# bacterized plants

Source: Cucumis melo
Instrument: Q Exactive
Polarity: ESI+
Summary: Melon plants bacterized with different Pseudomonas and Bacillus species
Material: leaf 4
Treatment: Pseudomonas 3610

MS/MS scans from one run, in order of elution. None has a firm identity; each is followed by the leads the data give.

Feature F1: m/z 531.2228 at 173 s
major: 147.0442 [C9H7O2+],177.0547 [C10H9O3+]. minor: 81.0337,91.0543,105.0696,109.0648 [C7H9O+],119.0491 [C8H7O+],145.0285 [C9H5O2+],163.0388 [C9H7O3+],165.0550 [C9H9O3+],175.1115,193.1221 [C12H17O2+],207.0658 [C11H11O4+],223.1336,291.0858 [C15H15O6+],309.0964.
Tentative composition C28H35O10+.

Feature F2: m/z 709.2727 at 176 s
major: 204.0657 [C11H10NO3+]. minor: 124.0758,136.0757,166.0861,172.0394 [C10H6NO2+],190.0499,230.1050,258.0999,271.1078,272.1156,287.1024,297.1231,300.1104,318.1211,325.1183 [C18H17N2O4+],343.1295,357.1449 [C19H21N2O5+].
Tentative composition C35H41N4O12+.
Structure candidates for C35H40N4O12 [M+H]+, most likely first: COC(=O)C1C(=O)c2c([nH]c(Cc3[nH]c(C=O)c(C)c3CCO)c2C)C1c1[nH]c(CC2NC(=O)C(C(O)CO)=C2C(=O)O)c(C)c1CCC(=O)O (in silico): 0.12; other: 0.88

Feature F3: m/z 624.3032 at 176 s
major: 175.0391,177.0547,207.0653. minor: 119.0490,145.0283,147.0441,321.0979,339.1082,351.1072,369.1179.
Candidate ion formulas, none certain: C31H46NO12+, score 0.62. If right, neutral C31H42O12, [M+NH4]+. Assuming C31H46NO12+: assigned ions: 369.1179 C17H21O9+, 351.1072 C17H19O8+, 207.0653 C11H11O4+, 177.0547 C10H9O3+, 175.0391 C10H7O3+, 147.0441 C9H7O2+, 145.0283 C9H5O2+, 119.0490 C8H7O+. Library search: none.

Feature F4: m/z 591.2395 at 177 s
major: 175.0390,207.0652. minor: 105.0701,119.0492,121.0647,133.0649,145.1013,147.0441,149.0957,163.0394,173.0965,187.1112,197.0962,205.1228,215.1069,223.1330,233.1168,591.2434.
Fragments with one fitting formula: 145.1013 C11H13+. Candidate ion formulas, none certain: C37H35O7+, score 0.36. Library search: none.

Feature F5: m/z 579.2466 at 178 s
major: 177.0548 [C10H9O3+]. minor: 117.0335,121.0649,145.0285 [C9H5O2+],163.0391 [C9H7O3+],321.0968 [C16H17O7+],339.1080.
Tentative composition C29H39O12+.

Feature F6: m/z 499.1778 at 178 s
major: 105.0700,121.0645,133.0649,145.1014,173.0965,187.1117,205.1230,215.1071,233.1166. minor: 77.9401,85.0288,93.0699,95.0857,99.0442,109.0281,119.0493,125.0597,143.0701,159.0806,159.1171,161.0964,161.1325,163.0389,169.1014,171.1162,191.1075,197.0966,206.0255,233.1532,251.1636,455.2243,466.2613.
Fragments with one fitting formula: 169.1014 C13H13+, 161.1325 C12H17+, 159.1171 C12H15+, 145.1014 C11H13+, 143.0701 C7H11O3+, 105.0700 C8H9+, 99.0442 C5H7O2+, 93.0699 C7H9+, 85.0288 C4H5O2+. Candidate ion formulas, none certain: C30H27O7+, score 0.08. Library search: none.

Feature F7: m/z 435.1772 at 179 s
major: 136.0757 [C8H10NO+],259.1077 [C14H15N2O3+ loss of C7H12O5],311.1023,315.1335 [C17H19N2O4+ loss of C4H8O4],339.0980 [C18H15N2O5+ loss of C3H12O3],343.1292 [C18H19N2O5+ loss of C3H8O3],371.1241 [C19H19N2O6+ loss of C2H8O2],403.1502 [C20H23N2O7+ loss of CH4O]. minor: 108.0808 [C7H10N+],132.0442,164.0708 [C9H10NO2+],237.1031 [C15H13N2O+ loss of C6H14O7],241.0972 [C14H13N2O2+ loss of C7H14O6],253.0970 [C15H13N2O2+ loss of C6H14O6],255.1128 [C15H15N2O2+ loss of C6H12O6],256.0844,257.0919 [C14H13N2O3+ loss of C7H14O5],259.1438 [C15H19N2O2+ loss of C6H8O6],265.0975,269.0931 [C15H13N2O3+ loss of C6H14O5],280.0844,281.0916,283.1078 [C16H15N2O3+ loss of C5H12O5],287.1025 [C15H15N2O4+ loss of C6H12O4],287.1389 [C16H19N2O3+ loss of C5H8O5],293.0923,297.1229 [C17H17N2O3+ loss of C4H10O5],308.0793,309.0865,321.0864 [C18H13N2O4+ loss of C3H14O4],325.1186 [C18H17N2O4+ loss of C3H10O4],353.1136 [C19H17N2O5+ loss of C2H10O3],357.1081 [C18H17N2O6+ loss of C3H10O2],375.1558 [C19H23N2O6+ loss of C2H4O2],385.1395 [C20H21N2O6+ loss of CH6O2],435.1773 [C21H27N2O8+ precursor].
Likely formula C21H26N2O8 ([M+H]+, ion C21H27N2O8+).

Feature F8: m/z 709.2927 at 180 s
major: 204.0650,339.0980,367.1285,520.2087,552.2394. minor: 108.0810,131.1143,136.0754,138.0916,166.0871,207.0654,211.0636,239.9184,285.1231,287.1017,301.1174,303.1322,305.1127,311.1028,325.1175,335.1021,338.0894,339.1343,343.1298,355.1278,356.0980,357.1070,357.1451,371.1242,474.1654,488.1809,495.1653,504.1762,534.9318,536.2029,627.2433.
Fragments with one fitting formula: 166.0871 C9H12NO2+, 138.0916 C8H12NO+. No confident formula. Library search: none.
